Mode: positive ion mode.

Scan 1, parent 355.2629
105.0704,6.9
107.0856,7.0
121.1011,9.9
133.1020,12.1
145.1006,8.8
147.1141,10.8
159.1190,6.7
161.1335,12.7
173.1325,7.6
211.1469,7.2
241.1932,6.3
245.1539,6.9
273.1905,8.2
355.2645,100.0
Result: The ion is C24H35O2+. Retention time: 243 s.

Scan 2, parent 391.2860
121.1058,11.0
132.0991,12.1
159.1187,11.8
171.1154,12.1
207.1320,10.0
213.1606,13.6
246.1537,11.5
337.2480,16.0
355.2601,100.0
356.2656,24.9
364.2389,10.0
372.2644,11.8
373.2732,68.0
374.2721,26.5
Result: The ion is C24H39O4+. Retention time: 243 s.

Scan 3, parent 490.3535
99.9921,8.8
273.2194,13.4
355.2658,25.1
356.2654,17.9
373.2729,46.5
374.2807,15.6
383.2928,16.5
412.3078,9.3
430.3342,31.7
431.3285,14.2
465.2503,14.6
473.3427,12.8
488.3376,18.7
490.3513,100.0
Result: Ion formula probably C29H48NO5+. Retention time: 244 s.

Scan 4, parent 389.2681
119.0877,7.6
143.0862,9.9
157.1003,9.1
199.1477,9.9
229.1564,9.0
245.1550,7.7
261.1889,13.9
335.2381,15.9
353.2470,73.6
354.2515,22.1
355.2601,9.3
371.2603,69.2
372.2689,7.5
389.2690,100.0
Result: The ion is C24H37O4+. Likely class: Steroids and steroid derivatives. This scan alone may not settle the call. (p = 0.97). Retention time: 245 s.
Peak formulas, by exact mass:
  389.2690 precursor
  372.2689 C24H36O3+•
  371.2603 C24H35O3+ (loss of H2O)
  353.2470 C24H33O2+ (loss of 2 H2O)
  335.2381 C24H31O+ (loss of 3 H2O)
  245.1550 C16H21O2+
  199.1477 C15H19+
  143.0862 C11H11+
Ranked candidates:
  9% 3,12-Diketocholanic acid, CC(CCC(=O)O)C1CCC2C3CCC4CC(=O)CCC4(C)C3CC(=O)C12C as [M+H]+
  4% CC(CCC(=O)O)C1CCC2C3C(O)C(O)C4CC(O)CCC4(C)C3CC(O)C12C as [M+H-2H2O]+
  3% 3beta-Hydroxy-11-oxo-5beta-chol-8-en-24-oic Acid, CC(CCC(=O)O)C1CCC2C3=C(C(=O)CC21C)C1(C)CCC(O)CC1CC3 as [M+H]+
  84% not listed

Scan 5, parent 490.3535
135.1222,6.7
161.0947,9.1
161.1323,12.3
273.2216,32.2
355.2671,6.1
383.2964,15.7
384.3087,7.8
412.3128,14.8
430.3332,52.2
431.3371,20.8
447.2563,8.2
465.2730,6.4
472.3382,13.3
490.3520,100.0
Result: Ion formula probably C29H48NO5+. Likely class: Steroids and steroid derivatives. (p = 0.86). Retention time: 245 s.
Peak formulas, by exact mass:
  490.3520 precursor
  430.3332 C27H44NO3+ (loss of C2H4O2)
  383.2964 C26H39O2+
  273.2216 C19H29O+
  161.1323 C12H17+

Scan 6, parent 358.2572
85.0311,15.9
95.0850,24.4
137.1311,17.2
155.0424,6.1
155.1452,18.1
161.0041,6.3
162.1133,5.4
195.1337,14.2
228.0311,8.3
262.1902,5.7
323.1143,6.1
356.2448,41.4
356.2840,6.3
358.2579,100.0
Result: Ion formula probably C19H36NO5+. This scan alone may not settle the call. Retention time: 246 s.

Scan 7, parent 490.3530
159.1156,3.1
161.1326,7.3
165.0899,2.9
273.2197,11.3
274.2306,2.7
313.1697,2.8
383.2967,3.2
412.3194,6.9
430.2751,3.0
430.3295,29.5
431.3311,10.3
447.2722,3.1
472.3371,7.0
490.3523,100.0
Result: Ion formula probably C29H48NO5+. Retention time: 246 s.

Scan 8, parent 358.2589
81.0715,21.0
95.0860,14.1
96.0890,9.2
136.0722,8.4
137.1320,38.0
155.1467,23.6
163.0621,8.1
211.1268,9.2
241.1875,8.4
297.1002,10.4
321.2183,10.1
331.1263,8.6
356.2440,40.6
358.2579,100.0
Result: Ion formula probably C19H36NO5+. This scan alone may not settle the call. Retention time: 246 s.

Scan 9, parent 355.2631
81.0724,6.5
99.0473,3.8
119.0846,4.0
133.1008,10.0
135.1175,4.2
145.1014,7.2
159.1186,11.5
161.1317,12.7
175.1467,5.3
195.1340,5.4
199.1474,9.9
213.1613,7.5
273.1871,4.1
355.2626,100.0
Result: The ion is C24H35O2+. Retention time: 252 s.

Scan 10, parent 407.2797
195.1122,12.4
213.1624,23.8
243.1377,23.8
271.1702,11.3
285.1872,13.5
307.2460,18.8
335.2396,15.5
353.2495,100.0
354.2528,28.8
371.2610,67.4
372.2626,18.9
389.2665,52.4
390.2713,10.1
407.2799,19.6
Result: The ion is C24H39O5+. This scan alone may not settle the call. Retention time: 255 s.

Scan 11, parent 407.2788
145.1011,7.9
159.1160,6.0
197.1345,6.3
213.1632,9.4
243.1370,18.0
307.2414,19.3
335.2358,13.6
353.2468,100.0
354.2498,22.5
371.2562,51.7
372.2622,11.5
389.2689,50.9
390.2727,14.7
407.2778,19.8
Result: The ion is C24H39O5+. This scan alone may not settle the call. (p = 0.98). Retention time: 256 s.
Peak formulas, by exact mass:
  407.2778 precursor
  389.2689 C24H37O4+ (loss of H2O)
  353.2468 C24H33O2+ (loss of 3 H2O)
  307.2414 C23H31+
  213.1632 C16H21+
  145.1011 C11H13+

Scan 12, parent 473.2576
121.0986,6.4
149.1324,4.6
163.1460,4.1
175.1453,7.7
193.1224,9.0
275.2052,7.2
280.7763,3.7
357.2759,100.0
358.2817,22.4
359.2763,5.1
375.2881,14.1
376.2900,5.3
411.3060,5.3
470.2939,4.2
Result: Likely formula C24H40O7S ([M+H]+, ion C24H41O7S+). Much of the strong signal is not assigned to this ion. Retention time: 263 s.

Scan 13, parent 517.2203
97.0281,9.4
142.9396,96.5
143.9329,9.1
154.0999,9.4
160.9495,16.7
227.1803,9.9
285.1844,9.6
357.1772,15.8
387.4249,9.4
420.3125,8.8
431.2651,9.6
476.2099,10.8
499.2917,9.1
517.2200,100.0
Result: Not annotated. Retention time: 265 s.

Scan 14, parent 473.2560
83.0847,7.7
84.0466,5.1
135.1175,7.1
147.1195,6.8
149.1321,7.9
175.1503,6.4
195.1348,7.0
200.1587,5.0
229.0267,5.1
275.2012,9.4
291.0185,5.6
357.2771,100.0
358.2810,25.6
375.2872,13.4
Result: Likely formula C24H40O7S ([M+H]+, ion C24H41O7S+). Much of the strong signal is not assigned to this ion. Retention time: 265 s.

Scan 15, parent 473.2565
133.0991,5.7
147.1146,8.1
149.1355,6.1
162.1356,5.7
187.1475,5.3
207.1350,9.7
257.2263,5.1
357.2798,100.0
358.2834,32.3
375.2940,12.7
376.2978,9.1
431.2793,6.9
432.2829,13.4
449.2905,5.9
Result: Likely formula C24H40O7S ([M+H]+, ion C24H41O7S+). Retention time: 266 s.

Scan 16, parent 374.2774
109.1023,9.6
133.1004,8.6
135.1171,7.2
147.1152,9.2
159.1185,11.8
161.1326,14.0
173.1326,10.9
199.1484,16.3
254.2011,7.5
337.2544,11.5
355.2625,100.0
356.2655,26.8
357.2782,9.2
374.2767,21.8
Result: Small ions: 173.1326 C13H17+, 161.1326 C12H17+, 135.1171 C10H15+, 109.1023 C8H13+. Retention time: 267 s.

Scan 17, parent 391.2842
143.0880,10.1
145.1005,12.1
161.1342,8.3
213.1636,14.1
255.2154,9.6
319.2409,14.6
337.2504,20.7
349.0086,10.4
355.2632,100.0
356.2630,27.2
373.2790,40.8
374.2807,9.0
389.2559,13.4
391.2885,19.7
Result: The ion is C24H39O4+. This scan alone may not settle the call. Retention time: 267 s.

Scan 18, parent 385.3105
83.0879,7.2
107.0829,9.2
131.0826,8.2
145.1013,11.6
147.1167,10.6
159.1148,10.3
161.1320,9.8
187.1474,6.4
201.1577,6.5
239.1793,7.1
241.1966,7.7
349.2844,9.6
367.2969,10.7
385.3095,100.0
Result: Ion formula probably C26H41O2+. Retention time: 268 s.

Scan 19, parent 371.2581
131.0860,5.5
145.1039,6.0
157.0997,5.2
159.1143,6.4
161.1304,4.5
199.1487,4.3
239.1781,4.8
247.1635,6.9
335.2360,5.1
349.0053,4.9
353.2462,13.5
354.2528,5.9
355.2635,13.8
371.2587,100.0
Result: The ion is C24H35O3+. Retention time: 271 s.

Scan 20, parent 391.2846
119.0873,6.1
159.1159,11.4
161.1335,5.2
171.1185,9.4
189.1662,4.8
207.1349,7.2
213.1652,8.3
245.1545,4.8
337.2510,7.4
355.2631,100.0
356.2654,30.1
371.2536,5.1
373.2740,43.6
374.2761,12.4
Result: Likely formula C24H38O4 ([M+H]+, ion C24H39O4+). This scan alone may not settle the call. (p = 0.77). Retention time: 272 s.
Peak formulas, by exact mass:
  373.2740 C24H37O3+ (loss of H2O)
  355.2631 C24H35O2+ (loss of 2 H2O)
  245.1545 C16H21O2+
  213.1652 C16H21+
  171.1185 C13H15+
  161.1335 C12H17+

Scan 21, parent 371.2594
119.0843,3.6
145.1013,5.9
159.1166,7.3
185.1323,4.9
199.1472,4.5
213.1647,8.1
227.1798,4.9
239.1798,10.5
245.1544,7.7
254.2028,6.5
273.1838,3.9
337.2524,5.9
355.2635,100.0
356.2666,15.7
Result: The ion is C24H35O3+. Retention time: 273 s.

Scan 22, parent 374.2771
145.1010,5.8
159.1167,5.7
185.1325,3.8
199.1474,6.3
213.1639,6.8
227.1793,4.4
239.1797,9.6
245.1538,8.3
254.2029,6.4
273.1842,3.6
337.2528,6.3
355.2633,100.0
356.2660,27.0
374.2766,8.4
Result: Small ions: 159.1167 C12H15+, 145.1010 C11H13+. Retention time: 273 s.

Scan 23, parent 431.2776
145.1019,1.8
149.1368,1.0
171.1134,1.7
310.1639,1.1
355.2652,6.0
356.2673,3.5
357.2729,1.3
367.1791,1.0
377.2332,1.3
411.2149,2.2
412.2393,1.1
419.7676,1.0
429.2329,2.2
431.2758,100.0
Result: Ion formula probably C24H40NaO5+. Retention time: 275 s.

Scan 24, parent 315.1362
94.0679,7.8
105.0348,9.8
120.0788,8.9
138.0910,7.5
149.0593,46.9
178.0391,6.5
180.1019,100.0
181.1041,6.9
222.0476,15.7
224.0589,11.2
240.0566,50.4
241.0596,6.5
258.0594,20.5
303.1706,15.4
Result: Ion formula probably C17H19N2O4+. This scan alone may not settle the call. (p = 0.73). Retention time: 281 s.
Peak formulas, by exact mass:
  224.0589 C13H8N2O2+•
  180.1019 C10H14NO2+
  149.0593 C9H9O2+
  138.0910 C8H12NO+
  105.0348 C7H5O+

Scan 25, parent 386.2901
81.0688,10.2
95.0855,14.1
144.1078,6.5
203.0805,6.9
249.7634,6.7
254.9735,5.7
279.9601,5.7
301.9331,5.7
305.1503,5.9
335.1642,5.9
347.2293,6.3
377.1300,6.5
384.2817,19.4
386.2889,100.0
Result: Ion formula probably C21H40NO5+. Retention time: 284 s.

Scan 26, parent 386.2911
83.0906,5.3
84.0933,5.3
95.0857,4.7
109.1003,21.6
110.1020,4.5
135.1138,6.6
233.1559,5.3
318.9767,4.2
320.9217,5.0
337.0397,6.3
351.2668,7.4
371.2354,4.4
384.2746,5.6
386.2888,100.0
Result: The ion is C21H40NO5+. This scan alone may not settle the call. Retention time: 285 s.

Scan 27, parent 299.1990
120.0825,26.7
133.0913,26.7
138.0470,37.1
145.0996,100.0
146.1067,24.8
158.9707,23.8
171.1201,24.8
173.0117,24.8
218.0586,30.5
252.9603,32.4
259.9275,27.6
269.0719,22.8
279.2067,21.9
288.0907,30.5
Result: Unassigned. Retention time: 288 s.

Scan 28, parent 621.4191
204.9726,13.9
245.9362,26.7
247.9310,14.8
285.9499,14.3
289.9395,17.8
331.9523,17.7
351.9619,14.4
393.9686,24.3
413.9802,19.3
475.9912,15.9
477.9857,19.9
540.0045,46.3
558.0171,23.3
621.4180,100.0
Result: The ion is C30H62NaO11+. This ion alone may not settle the call. Much of the strong signal is not assigned to this ion. Retention time: 291 s.

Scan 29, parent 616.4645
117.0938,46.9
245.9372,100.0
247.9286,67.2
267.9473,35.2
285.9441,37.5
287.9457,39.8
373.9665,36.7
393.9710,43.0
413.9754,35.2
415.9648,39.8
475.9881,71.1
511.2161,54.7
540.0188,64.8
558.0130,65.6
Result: Ion formula probably C30H66NO11+. This scan alone may not settle the call. Much of the strong signal is not assigned to this ion. Retention time: 292 s.

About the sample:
Source: Homo sapiens
Instrument: impact
Run details: clinical group: healthy; extract: ethanol-water (9:1); method: C18 reverse phase, ESI positive, Maxis Impact HD; time: day 6; material: feces
Title: Malawi Legume Study
Tags: Stool, metabolomics
